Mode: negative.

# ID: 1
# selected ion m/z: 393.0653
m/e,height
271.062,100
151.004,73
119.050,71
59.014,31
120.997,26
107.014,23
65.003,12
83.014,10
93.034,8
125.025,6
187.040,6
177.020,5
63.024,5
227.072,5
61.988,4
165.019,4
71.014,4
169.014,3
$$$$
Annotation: By mass alone: 125.025 C6H5O3-, 93.034 C6H5O-, 83.014 C4H3O2-, 59.014 C2H3O2-. Ranked ion formulas (unconfirmed): C18H17O8S- (97% of fragment height). The first would be C18H18O8S as [M-H]-. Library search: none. Collision energy 27.5.

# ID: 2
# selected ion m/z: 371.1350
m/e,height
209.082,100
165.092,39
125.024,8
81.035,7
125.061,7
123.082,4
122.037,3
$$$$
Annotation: Losses from the precursor: C6H10O5 to 209.082. Tentatively 1-[(3-methylbutanoyl)phloroglucinyl]-glucopyranoside, CC(C)CC(=O)c1c(O)cc(O)cc1OC1OC(CO)C(O)C(O)C1O or a related isomer (C17H24O9, [M-H]-). Class: Organooxygen compounds. Collision energy 27.5.
Ranked candidates for C17H24O9 [M-H]-: 1-[(pentanoyl)-phloroglucinyl]-glucopyranoside, CCCCC(=O)c1c(O)cc(O)cc1OC1OC(CO)C(O)C(O)C1O: 0.06; 1-[(3-methylbutanoyl)phloroglucinyl]-glucopyranoside, CC(C)CC(=O)c1c(O)cc(O)cc1OC1OC(CO)C(O)C(O)C1O: 0.04; none of these: 0.90

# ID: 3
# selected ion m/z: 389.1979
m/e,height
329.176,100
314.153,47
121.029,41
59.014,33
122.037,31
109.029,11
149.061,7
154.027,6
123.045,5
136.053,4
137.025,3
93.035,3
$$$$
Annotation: Losses from the precursor: C2H4O2 to 329.176. Ion formula probably C22H29O6-. Collision energy 27.5.

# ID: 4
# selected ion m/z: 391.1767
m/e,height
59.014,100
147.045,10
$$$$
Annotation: Ion formula probably C21H27O7-. Collision energy 27.5.

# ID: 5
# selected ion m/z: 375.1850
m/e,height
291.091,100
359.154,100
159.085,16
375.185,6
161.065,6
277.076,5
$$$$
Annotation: Ranked ion formulas (unconfirmed): C18H31O6S- (90% of fragment height). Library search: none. Collision energy 27.5.

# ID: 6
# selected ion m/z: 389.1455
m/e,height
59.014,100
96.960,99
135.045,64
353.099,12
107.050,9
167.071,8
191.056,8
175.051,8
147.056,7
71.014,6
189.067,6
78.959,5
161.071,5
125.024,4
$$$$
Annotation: Likely formula C15H22O8 ([M+CH3COO]-, ion C17H25O10-). Collision energy 27.5.
Ranked candidates for C15H22O8 [M+CH3COO]-: COC(CO)c1ccc(OC2OC(CO)C(O)C(O)C2O)cc1 (in silico): 0.11; none of these: 0.89

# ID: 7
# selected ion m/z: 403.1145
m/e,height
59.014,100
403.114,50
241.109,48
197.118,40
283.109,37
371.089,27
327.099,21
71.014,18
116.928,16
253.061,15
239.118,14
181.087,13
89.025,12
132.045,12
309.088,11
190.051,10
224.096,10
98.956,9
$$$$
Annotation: Losses from the precursor: CH4O to 371.089. Ion formula probably C19H19N2O8-. Collision energy 27.5.

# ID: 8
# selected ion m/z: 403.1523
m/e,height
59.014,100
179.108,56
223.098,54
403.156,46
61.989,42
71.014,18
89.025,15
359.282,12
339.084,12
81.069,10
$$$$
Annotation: By mass alone: 89.025 C3H5O3-, 71.014 C3H3O2-, 59.014 C2H3O2-. Ranked ion formulas (unconfirmed): C20H23N2O7- (80% of fragment height). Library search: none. Collision energy 27.5.

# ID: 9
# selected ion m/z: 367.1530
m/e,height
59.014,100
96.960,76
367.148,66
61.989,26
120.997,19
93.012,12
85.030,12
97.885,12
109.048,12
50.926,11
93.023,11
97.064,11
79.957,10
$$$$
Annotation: By mass alone: 85.030 C4H5O2-, 59.014 C2H3O2-. No formula scored well. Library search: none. Collision energy 27.5.

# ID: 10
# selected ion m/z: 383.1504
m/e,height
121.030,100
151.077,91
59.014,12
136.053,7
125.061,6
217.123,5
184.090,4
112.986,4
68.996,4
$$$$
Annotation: Ion formula probably C22H23O6-. Collision energy 27.5.

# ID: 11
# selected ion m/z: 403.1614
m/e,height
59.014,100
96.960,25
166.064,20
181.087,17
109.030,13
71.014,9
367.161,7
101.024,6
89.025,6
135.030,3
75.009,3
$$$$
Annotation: Tentatively Dihydroconiferin, COc1cc(CCCO)ccc1OC1OC(CO)C(O)C(O)C1O or a related isomer (C16H24O8, [M+CH3COO]-). Collision energy 27.5.
Ranked candidates for C16H24O8 [M+CH3COO]-: Dihydroconiferin, COc1cc(CCCO)ccc1OC1OC(CO)C(O)C(O)C1O: 0.35; COc1ccc(C(O)C(C)OC2OC(CO)C(O)C(O)C2O)cc1: 0.03; none of these: 0.62

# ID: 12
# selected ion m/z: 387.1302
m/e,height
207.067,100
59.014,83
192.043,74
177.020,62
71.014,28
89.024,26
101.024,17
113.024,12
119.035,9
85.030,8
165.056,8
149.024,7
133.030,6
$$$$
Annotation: Losses from the precursor: C6H12O6 to 207.067. Tentatively COc1cc(C(=O)CCOC2OC(CO)C(O)C(O)C2O)cc(OC)c1O or a related isomer (C17H24O10, [M-H]-). Collision energy 27.5.
Ranked candidates for C17H24O10 [M-H]-: COc1cc(C(=O)CCOC2OC(CO)C(O)C(O)C2O)cc(OC)c1O: 0.20; none of these: 0.80

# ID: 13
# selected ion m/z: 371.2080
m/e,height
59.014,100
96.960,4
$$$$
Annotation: Ion formula probably C19H31O7-. Collision energy 27.5.
Ranked candidates for C18H30O5 [M+HCOO]-: Pestalotiphain C, COC1C=C(C)CC(OC(C)=O)C2(O)C(CC2(C)C)C(CO)C1: 0.10; none of these: 0.90

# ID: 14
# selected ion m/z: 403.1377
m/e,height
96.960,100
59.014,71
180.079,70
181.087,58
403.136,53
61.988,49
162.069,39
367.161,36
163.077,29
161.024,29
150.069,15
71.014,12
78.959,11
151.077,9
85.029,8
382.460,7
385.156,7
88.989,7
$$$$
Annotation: Losses from the precursor: HCl to 367.161. By mass alone: 85.029 C4H5O2-, 71.014 C3H3O2-, 59.014 C2H3O2-. No formula scored well. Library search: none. Collision energy 27.5.

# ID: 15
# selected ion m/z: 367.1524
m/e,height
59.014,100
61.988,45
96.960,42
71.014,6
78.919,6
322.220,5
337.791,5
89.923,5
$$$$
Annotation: By mass alone: 71.014 C3H3O2-, 59.014 C2H3O2-. No formula scored well. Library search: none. Collision energy 27.5.

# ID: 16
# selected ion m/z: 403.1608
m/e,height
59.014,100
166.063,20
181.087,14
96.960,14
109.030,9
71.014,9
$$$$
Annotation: Tentatively Dihydroconiferin, COc1cc(CCCO)ccc1OC1OC(CO)C(O)C(O)C1O or a related isomer (C16H24O8, [M+CH3COO]-). Collision energy 27.5.
Ranked candidates for C16H24O8 [M+CH3COO]-: Dihydroconiferin, COc1cc(CCCO)ccc1OC1OC(CO)C(O)C(O)C1O: 0.36; COc1ccc(C(O)C(C)OC2OC(CO)C(O)C(O)C2O)cc1: 0.03; none of these: 0.61

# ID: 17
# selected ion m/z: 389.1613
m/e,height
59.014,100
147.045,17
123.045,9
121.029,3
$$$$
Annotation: Ion formula probably C21H25O7-. Collision energy 27.5.

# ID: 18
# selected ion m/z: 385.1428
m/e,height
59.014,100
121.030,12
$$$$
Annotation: By mass alone: 59.014 C2H3O2-. Ranked ion formulas (unconfirmed): C17H25N2O6S- (90% of fragment height). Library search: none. Collision energy 27.5.

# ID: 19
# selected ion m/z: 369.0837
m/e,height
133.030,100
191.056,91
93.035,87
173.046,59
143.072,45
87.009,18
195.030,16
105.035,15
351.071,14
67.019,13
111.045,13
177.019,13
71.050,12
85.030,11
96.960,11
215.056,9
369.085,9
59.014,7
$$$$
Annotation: Tentatively O=C(C=Cc1ccc(O)c(O)c1O)OC1CC(O)(C(=O)O)CC(O)C1O or a related isomer (C16H18O10, [M-H]-). Collision energy 27.5.

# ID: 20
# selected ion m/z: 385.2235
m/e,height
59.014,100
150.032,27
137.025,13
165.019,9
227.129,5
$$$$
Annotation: By mass alone: 59.014 C2H3O2-. Ranked ion formulas (unconfirmed): C20H33O7- (89% of fragment height). The first would be C20H34O7 as [M-H]-. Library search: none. Collision energy 27.5.

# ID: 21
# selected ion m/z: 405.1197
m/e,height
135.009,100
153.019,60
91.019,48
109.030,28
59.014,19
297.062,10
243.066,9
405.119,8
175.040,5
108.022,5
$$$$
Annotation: Tentatively O=C(OCc1ccccc1)c1ccc(OC2OC(CO)C(O)C(O)C2O)cc1O or a related isomer (C20H22O9, [M-H]-). Collision energy 27.5.
Ranked candidates for C20H22O9 [M-H]-: O=C(OCc1ccccc1)c1c(O)cccc1OC1OC(CO)C(O)C(O)C1O: 0.30; O=C(OCc1ccccc1)c1ccc(OC2OC(CO)C(O)C(O)C2O)cc1O: 0.03; trichocarpin, O=C(OCc1ccccc1)c1cc(O)ccc1OC1OC(CO)C(O)C(O)C1O: 0.03; none of these: 0.64

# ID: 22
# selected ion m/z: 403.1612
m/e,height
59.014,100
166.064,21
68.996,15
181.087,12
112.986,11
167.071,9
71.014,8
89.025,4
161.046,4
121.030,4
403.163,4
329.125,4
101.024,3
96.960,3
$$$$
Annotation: Tentatively Dihydroconiferin, COc1cc(CCCO)ccc1OC1OC(CO)C(O)C(O)C1O or a related isomer (C16H24O8, [M+CH3COO]-). Collision energy 27.5.
Ranked candidates for C16H24O8 [M+CH3COO]-: Dihydroconiferin, COc1cc(CCCO)ccc1OC1OC(CO)C(O)C(O)C1O: 0.36; COc1ccc(C(O)C(C)OC2OC(CO)C(O)C(O)C2O)cc1: 0.03; none of these: 0.61

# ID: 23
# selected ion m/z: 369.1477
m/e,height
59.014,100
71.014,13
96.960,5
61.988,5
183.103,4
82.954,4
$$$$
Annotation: By mass alone: 71.014 C3H3O2-, 59.014 C2H3O2-. Ranked ion formulas (unconfirmed): C17H25N2O5S- (91% of fragment height). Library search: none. Collision energy 27.5.

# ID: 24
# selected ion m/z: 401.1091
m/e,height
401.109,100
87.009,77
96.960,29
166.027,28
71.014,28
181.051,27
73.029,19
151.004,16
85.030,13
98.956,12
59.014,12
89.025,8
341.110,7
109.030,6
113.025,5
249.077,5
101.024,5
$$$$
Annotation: Ion formula probably C17H21O11-. Collision energy 27.5.

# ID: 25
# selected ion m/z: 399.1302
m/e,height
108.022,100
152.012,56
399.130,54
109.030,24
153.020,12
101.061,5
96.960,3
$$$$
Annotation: Tentatively CC(C)CC(=O)OCC1OC(Oc2cc(C(=O)O)ccc2O)C(O)C(O)C1O or a related isomer (C18H24O10, [M-H]-). Collision energy 27.5.
Ranked candidates for C18H24O10 [M-H]-: CC(C)CC(=O)OCC1OC(Oc2cc(C(=O)O)ccc2O)C(O)C(O)C1O: 0.21; none of these: 0.79

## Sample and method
Organism listed for the study: Illicium henryi
MS platform: Q Exactive
Title: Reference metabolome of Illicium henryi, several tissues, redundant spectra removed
